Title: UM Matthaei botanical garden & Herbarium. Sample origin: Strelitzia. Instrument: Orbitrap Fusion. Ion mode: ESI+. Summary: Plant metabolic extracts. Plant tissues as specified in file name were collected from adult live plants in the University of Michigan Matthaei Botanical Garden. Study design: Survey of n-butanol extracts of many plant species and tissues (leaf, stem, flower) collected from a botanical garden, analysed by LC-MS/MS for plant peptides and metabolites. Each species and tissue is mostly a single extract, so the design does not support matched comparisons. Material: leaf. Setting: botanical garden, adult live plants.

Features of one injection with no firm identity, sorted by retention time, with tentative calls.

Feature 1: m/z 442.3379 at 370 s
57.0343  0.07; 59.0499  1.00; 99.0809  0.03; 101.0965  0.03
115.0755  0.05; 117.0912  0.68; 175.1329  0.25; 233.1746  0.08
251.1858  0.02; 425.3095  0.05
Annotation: [M+NH4]+ of C21H44O8, probably PPG (7), CC(O)COC(C)COC(C)COC(C)COC(C)COC(C)COC(C)CO.
Structure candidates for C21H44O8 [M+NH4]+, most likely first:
  PPG (7), CC(O)COC(C)COC(C)COC(C)COC(C)COC(C)COC(C)CO: 0.86
  CC(O)COCC(C)OCC(C)OCC(C)OCC(C)OCC(C)OCC(C)O: 0.03
  something else: 0.11
Peaks:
  57.0343 C3H5O+
  59.0499 C3H7O+
  115.0755 C6H11O2+
  117.0912 C6H13O2+
  175.1329 C9H19O3+
  233.1746 C12H25O4+
  425.3095 C21H45O8+ (NH3 lost)

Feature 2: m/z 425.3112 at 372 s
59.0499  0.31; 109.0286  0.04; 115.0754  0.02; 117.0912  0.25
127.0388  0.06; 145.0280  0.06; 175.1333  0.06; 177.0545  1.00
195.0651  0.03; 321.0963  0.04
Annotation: [M+H]+ of C21H44O8, probably PPG (7), CC(O)COC(C)COC(C)COC(C)COC(C)COC(C)COC(C)CO.

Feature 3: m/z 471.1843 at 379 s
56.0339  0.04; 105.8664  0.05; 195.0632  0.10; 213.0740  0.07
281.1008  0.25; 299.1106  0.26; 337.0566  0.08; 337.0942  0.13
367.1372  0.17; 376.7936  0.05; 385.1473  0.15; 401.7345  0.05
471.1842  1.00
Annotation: [M+Na]+ of C20H32O11, probably CC(O)CC(=O)OC(C)CC(=O)OC(C)CC(=O)OC(C)CC(=O)OC(C)CC(=O)O.
Structure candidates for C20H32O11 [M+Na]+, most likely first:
  CC(O)CC(=O)OC(C)CC(=O)OC(C)CC(=O)OC(C)CC(=O)OC(C)CC(=O)O: 0.76
  something else: 0.24
Peaks:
  195.0632 C8H12NaO4+
  213.0740 C8H14NaO5+
  299.1106 C12H20NaO7+
  385.1473 C16H26NaO9+ (C4H6O2 lost)
  471.1842 C20H32NaO11+ (precursor)

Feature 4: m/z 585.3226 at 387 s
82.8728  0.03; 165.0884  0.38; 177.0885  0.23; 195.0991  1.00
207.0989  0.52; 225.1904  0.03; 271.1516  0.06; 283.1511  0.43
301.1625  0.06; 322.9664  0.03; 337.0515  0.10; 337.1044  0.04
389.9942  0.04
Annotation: Tentative formulas, best first: C28H50NaO11+ (76% of fragment height).

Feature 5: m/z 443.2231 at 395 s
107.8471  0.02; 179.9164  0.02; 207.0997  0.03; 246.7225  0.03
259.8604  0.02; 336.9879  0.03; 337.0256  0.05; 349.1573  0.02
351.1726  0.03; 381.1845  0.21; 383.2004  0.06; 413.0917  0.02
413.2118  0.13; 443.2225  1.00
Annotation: Ion formula probably C16H32N6NaO7+.
Peaks:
  381.1845 C14H26N6NaO5+ (C2H6O2 lost)
  383.2004 C14H28N6NaO5+ (C2H4O2 lost)
  413.2118 C15H30N6NaO6+ (CH2O lost)
  443.2225 C16H32N6NaO7+ (precursor)

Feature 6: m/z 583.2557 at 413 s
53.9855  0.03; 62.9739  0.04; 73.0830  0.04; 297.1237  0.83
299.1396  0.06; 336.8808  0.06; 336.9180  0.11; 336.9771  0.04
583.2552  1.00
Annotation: Ion formula probably C33H35N4O6+.
Structure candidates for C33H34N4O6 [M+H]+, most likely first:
  C=CC1=C(C)C(=O)NC1=Cc1[nH]c(Cc2[nH]c3c(c2CCC(=O)O)C(C)C2=C(C=C)C(=O)NC2=C3)c(CCC(=O)O)c1C: 0.24
  COc1cn2c(c(Cc3c4n(cc(OC)c3=O)-c3c(ccnc3CC(C)C)C4O)c1=O)C(=O)c1ccnc(CC(C)C)c1-2 (in silico): 0.04
  something else: 0.72
Peaks:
  297.1237 C17H17N2O3+
  299.1396 C17H19N2O3+
  583.2552 C33H35N4O6+ (precursor)

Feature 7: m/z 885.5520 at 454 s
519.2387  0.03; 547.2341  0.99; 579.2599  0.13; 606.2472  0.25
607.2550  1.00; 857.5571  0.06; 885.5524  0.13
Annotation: Tentatively Pheophytin-b, C=Cc1c(C)c2cc3nc(c4c5[nH]c(cc6nc(cc1[nH]2)C(C=O)=C6CC)c(C)c5C(=O)C4C(=O)OC)C(CCC(=O)OCC=C(C)CCCC(C)CCCC(C)CCCC(C)C)C3C or a related isomer (C55H72N4O6, [M+H]+). Class: Tetrapyrroles and derivatives.
Structure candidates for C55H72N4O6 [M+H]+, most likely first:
  Pheophytin-b, C=Cc1c(C)c2cc3nc(c4c5[nH]c(cc6nc(cc1[nH]2)C(C=O)=C6CC)c(C)c5C(=O)C4C(=O)OC)C(CCC(=O)OCC=C(C)CCCC(C)CCCC(C)CCCC(C)C)C3C: 0.67
  something else: 0.33
Peaks:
  547.2341 C33H31N4O4+
  579.2599 C34H35N4O5+
  606.2472 C35H34N4O6+•
  607.2550 C35H35N4O6+
  857.5571 C54H73N4O5+ (CO lost)
  885.5524 C55H73N4O6+ (precursor)

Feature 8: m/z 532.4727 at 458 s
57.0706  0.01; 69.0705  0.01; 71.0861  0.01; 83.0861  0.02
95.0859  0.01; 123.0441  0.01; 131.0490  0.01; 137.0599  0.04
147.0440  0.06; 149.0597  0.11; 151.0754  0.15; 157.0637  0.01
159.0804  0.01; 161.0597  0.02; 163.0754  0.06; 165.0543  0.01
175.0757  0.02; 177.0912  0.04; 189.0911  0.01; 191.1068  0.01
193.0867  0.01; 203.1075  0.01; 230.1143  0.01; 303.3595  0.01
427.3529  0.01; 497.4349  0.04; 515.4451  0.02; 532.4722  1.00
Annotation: Ion formula probably C34H62NO3+.
Peaks:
  57.0706 C4H9+
  69.0705 C5H9+
  71.0861 C5H11+
  83.0861 C6H11+
  95.0859 C7H11+
  123.0441 C7H7O2+
  131.0490 C9H7O+
  137.0599 C8H9O2+
  147.0440 C9H7O2+
  149.0597 C9H9O2+
  151.0754 C9H11O2+
  159.0804 C11H11O+
  161.0597 C10H9O2+
  163.0754 C10H11O2+
  165.0543 C9H9O3+
  175.0757 C11H11O2+
  177.0912 C11H13O2+
  189.0911 C12H13O2+
  191.1068 C12H15O2+
  193.0867 C11H13O3+
  203.1075 C13H15O2+
  497.4349 C34H57O2+ (H2O + NH3 lost)
  515.4451 C34H59O3+ (NH3 lost)
  532.4722 C34H62NO3+ (precursor)
